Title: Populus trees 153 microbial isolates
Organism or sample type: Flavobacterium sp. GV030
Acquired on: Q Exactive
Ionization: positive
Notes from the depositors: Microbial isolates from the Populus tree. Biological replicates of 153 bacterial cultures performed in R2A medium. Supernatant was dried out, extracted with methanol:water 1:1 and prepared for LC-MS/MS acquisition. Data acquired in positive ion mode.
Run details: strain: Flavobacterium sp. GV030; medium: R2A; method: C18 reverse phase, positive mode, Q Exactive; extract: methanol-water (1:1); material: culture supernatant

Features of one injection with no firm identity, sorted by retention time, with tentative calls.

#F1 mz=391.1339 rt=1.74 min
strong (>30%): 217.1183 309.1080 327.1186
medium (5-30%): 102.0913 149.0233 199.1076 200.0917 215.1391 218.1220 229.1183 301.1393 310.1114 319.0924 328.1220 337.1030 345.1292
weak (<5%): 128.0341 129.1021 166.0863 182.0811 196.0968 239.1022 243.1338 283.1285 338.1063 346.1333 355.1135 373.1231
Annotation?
C15H23N2O10+; most likely C15H22N2O10 as [M+H]+. No structure assigned. Likely class: Carboxylic acids and derivatives. Confidence 0.87.
Peaks:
- 102.0913 C5H12NO+
- 149.0233 C8H5O3+
- 199.1076 C9H15N2O3+
- 200.0917 C9H14NO4+
- 215.1391 C10H19N2O3+
- 217.1183 C9H17N2O4+
- 229.1183 C10H17N2O4+
- 301.1393 C13H21N2O6+ (C2H2O4 lost)
- 309.1080 C14H17N2O6+ (CH6O4 lost)
- 319.0924 C15H15N2O6+ (H8O4 lost)
- 327.1186 C14H19N2O7+ (CH2O2 + H2O lost)
- 337.1030 C15H17N2O7+ (3 H2O lost)
- 345.1292 C14H21N2O8+ (CH2O2 lost)
- 355.1135 C15H19N2O8+ (2 H2O lost)
- 373.1231 C15H21N2O9+ (H2O lost)

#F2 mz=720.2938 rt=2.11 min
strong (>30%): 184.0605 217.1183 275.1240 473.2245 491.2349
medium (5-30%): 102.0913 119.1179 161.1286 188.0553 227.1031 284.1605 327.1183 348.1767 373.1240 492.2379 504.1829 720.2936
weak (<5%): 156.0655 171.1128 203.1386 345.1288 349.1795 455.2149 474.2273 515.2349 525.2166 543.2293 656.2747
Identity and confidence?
By mass alone: 161.1286 C7H17N2O2+, 119.1179 C5H15N2O+, 102.0913 C5H12NO+. Tentative formulas, best first: C29H46N5O16+ (100% of fragment height).

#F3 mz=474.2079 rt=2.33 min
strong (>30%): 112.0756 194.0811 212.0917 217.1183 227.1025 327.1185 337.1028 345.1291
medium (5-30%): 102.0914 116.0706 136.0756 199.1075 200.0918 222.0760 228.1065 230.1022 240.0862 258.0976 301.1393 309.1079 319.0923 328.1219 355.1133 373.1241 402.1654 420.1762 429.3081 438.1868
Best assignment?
Ion formula probably C20H32N3O10+. Confidence 0.65.
Peaks:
- 102.0914 C5H12NO+
- 112.0756 C6H10NO+
- 116.0706 C5H10NO2+
- 136.0756 C8H10NO+
- 194.0811 C10H12NO3+
- 199.1075 C9H15N2O3+
- 200.0918 C9H14NO4+
- 212.0917 C10H14NO4+
- 217.1183 C9H17N2O4+
- 222.0760 C11H12NO4+
- 227.1025 C10H15N2O4+
- 230.1022 C10H16NO5+
- 240.0862 C11H14NO5+
- 258.0976 C11H16NO6+
- 301.1393 C13H21N2O6+
- 309.1079 C14H17N2O6+
- 327.1185 C14H19N2O7+
- 345.1291 C14H21N2O8+
- 355.1133 C15H19N2O8+
- 373.1241 C15H21N2O9+
- 402.1654 C20H24N3O6+ (H8O4 lost)
- 420.1762 C20H26N3O7+ (3 H2O lost)
- 438.1868 C20H28N3O8+ (2 H2O lost)

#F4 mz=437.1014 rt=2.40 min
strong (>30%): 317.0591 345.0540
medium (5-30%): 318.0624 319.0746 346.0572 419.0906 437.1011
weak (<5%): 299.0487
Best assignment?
Tentative formulas, best first: C19H21N2O8S+ (100% of fragment height). Top candidate: [M+H]+ of C19H20N2O8S. Under C19H21N2O8S+: assigned ions: 419.0906 C19H19N2O7S+, 345.0540 C16H13N2O5S+, 319.0746 C15H15N2O4S+, 317.0591 C15H13N2O4S+.

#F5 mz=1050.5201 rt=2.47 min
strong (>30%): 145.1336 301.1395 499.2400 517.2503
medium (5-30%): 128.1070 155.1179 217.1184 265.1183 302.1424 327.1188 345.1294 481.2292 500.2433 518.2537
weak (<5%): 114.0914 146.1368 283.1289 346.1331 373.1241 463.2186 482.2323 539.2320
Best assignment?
C44H76N9O20+; most likely C22H36N4O10 as [2M+NH4]+. No structure assigned. Another ion of the same compound would help confirm this. Confidence 0.83.
Peaks:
- 114.0914 C6H12NO+
- 128.1070 C7H14NO+
- 145.1336 C7H17N2O+
- 155.1179 C8H15N2O+
- 217.1184 C9H17N2O4+
- 265.1183 C13H17N2O4+
- 283.1289 C13H19N2O5+
- 301.1395 C13H21N2O6+
- 327.1188 C14H19N2O7+
- 345.1294 C14H21N2O8+

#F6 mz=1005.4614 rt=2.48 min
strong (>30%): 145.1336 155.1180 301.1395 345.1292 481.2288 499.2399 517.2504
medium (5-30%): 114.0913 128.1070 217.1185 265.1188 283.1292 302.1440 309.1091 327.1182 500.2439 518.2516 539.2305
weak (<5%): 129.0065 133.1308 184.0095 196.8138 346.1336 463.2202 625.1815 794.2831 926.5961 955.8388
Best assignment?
By mass alone: 155.1180 C8H15N2O+, 145.1336 C7H17N2O+, 128.1070 C7H14NO+, 114.0913 C6H12NO+.

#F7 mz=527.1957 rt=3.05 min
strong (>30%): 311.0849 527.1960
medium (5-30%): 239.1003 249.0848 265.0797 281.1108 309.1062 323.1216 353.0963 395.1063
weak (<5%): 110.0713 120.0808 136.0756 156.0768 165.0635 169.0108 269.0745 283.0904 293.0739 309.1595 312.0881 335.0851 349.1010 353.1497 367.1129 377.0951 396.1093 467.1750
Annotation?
Ion formula probably C26H31N4O6S+. Confidence 0.58.
Peaks:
- 110.0713 C5H8N3+
- 120.0808 C8H10N+
- 136.0756 C8H10NO+
- 156.0768 C6H10N3O2+
- 265.0797 C16H13N2S+
- 269.0745 C15H13N2OS+
- 281.1108 C17H17N2S+
- 283.0904 C16H15N2OS+
- 309.1062 C18H17N2OS+
- 311.0849 C17H15N2O2S+
- 323.1216 C19H19N2OS+
- 349.1010 C20H17N2O2S+
- 353.0963 C19H17N2O3S+
- 395.1063 C21H19N2O4S+
- 527.1960 C26H31N4O6S+ precursor

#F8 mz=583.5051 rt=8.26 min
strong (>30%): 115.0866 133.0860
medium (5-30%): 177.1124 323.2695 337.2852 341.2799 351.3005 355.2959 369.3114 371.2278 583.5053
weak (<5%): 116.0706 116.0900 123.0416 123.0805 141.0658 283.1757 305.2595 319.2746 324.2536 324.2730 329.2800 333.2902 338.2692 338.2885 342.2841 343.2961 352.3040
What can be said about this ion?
[M+H]+ of C34H66N2O5; a weak lead is 5-amino-2-(7-heptadecanoyloxydodecanoylamino)pentanoic acid, CCCCCCCCCCCCCCCCC(=O)OC(CCCCC)CCCCCC(=O)NC(CCCN)C(=O)O or something close to it. Likely class: Carboxylic acids and derivatives. Confidence 0.52.
Peaks:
- 115.0866 C5H11N2O+
- 123.0805 C8H11O+
- 305.2595 C19H33N2O+
- 319.2746 C20H35N2O+
- 323.2695 C19H35N2O2+
- 337.2852 C20H37N2O2+
- 341.2799 C19H37N2O3+
- 351.3005 C21H39N2O2+
- 355.2959 C20H39N2O3+
- 369.3114 C21H41N2O3+
- 583.5053 C34H67N2O5+ precursor

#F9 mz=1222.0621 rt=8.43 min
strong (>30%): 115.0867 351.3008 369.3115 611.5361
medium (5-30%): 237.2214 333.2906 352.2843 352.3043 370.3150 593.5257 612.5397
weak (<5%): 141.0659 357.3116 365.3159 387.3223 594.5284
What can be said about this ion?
Composition C72H141N4O10+; not identified further. Another ion of the same compound would help confirm this. Confidence 0.94.
Peaks:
- 115.0867 C5H11N2O+
- 237.2214 C16H29O+
- 333.2906 C21H37N2O+
- 351.3008 C21H39N2O2+
- 352.2843 C21H38NO3+
- 369.3115 C21H41N2O3+
- 387.3223 C21H43N2O4+

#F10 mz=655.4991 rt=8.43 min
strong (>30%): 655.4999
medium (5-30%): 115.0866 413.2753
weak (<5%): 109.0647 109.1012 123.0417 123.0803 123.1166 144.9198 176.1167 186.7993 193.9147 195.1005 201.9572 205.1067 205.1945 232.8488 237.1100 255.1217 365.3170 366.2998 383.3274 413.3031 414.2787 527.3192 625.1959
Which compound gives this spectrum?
By mass alone: 123.0803 C8H11O+, 115.0866 C5H11N2O+, 109.1012 C8H13+, 109.0647 C7H9O+.
